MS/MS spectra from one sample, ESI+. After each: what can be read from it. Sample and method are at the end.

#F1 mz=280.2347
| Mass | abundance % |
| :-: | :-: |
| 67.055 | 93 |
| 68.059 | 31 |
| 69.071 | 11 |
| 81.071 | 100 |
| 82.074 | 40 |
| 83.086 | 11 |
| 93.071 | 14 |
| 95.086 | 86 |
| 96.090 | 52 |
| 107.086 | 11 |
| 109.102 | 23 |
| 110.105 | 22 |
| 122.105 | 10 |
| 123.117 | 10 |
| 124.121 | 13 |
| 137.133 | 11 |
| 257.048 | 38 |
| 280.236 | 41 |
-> Ion formula C18H31O2+; adduct and structure open. Likely class: Fatty Acyls. What was isolated is the M+1 isotope of that ion. Confidence 0.98. Retention 285 s.

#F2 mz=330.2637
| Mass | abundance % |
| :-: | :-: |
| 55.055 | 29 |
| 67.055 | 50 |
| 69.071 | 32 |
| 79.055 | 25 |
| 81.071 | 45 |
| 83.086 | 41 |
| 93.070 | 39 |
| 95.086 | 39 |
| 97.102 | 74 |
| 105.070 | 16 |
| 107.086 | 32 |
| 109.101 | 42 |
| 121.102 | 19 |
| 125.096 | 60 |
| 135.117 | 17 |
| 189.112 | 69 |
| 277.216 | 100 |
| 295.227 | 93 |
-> Fragments: 295.227 C18H31O3+, 189.112 C9H17O4+, 125.096 C8H13O+, 97.102 C7H13+. Ion C18H36NO4+, likely [M+NH4]+ of C18H32O4; structure open. Confidence 0.95. Retention 287 s.

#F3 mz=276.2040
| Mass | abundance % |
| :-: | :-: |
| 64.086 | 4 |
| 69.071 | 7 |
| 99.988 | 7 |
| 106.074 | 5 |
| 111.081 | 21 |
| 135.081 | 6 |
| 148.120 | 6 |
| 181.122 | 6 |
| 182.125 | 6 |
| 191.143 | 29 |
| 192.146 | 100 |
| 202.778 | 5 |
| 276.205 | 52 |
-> Ion formula C18H27O2+; adduct and structure open. What was isolated is the M+1 isotope of that ion. Retention 288 s.

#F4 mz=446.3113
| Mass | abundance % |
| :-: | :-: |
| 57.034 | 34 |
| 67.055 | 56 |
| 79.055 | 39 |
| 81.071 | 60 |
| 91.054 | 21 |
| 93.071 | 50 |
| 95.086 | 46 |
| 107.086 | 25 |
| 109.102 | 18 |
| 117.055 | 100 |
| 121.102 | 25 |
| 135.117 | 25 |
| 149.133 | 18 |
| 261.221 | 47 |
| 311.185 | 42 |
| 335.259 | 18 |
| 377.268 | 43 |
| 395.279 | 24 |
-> Peaks explained: 117.055 C5H9O3+, 81.071 C6H9+. Ion C23H44NO7+, likely [M+NH4]+ of C23H40O7; structure open. Confidence 0.78. Retention 292 s.

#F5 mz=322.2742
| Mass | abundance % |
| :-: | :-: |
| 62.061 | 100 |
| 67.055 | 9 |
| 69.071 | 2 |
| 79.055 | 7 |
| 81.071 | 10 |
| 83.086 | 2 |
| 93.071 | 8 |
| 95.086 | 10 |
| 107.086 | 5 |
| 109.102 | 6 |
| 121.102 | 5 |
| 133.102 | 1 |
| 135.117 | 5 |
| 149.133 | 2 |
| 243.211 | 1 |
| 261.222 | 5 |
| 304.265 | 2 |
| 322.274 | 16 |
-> Fragment formulas: 95.086 C7H11+, 81.071 C6H9+, 62.061 C2H8NO+. A weak lead: NAE 18:3, C20H35NO2, [M+H]+. Confidence 0.98. Retention 293 s.

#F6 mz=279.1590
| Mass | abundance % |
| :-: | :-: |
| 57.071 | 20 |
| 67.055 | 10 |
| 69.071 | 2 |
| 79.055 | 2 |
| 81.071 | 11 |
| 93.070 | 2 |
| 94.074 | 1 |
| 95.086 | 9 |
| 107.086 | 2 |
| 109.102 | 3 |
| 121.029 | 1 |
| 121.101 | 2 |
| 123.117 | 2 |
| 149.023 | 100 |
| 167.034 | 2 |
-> Assigned ions: 149.023 C8H5O3+, 81.071 C6H9+, 67.055 C5H7+, 57.071 C4H9+. [M+H]+ of C16H22O4; a weak lead is Dibutyl phthalate, CCCCOC(=O)c1ccccc1C(=O)OCCCC or something close to it. Likely class: Benzene and substituted derivatives. Confidence 0.66. Retention 294 s.
Structure candidates for C16H22O4 [M+H]+, most likely first: Dibutyl phthalate, CCCCOC(=O)c1ccccc1C(=O)OCCCC 0.66; Diisobutyl phthalate, CC(C)COC(=O)c1ccccc1C(=O)OCC(C)C 0.08; something else 0.26

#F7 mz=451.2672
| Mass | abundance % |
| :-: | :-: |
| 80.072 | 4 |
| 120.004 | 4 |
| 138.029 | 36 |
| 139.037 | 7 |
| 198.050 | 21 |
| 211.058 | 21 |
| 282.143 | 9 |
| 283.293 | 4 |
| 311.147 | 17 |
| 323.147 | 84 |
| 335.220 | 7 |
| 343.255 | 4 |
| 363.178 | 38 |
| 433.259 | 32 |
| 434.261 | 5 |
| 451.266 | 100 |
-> Tentative composition C23H40NaO7+. This ion alone may not settle the call. Confidence 0.89. Retention 295 s.

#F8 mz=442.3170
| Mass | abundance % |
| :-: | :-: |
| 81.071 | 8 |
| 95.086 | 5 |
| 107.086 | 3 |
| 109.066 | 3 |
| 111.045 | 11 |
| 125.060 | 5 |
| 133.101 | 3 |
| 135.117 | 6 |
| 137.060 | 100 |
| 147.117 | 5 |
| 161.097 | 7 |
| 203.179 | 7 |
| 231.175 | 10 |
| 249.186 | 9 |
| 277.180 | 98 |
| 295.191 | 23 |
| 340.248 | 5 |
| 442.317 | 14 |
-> Ion C24H44NO6+, likely [M+NH4]+ of C24H40O6; structure open. A better scan would help confirm this. Confidence 0.73. Retention 296 s.

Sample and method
Sample origin: Solanum melongena
MS platform: Q Exactive
Study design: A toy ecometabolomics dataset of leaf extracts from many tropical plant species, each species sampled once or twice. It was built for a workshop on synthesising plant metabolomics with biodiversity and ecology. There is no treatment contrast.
This injection: method: Q Exactive, reverse phase C18, ESI positive; extract: ethyl acetate (100%); material: leaves
Title: sdiv ecometabolomics toydataset
Keywords: ecometabolomics
Repository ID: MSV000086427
